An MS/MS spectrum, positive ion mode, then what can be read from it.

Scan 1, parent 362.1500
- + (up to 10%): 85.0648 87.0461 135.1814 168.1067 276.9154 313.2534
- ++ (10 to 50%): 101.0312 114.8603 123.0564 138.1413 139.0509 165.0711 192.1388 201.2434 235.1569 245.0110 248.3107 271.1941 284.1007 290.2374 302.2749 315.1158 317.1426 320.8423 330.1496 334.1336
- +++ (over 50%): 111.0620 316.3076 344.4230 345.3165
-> Tentative composition C18H21FN3O4+. Retention 8.4 min.

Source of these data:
Organism: Homo sapiens
MS platform: LTQ Velos ETD
Preparation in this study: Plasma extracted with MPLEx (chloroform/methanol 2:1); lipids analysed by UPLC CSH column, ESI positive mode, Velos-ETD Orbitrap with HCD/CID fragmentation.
Method: LC-MS/MS lipidomics, positive mode
Clinical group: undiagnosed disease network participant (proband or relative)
Material: blood plasma
Project: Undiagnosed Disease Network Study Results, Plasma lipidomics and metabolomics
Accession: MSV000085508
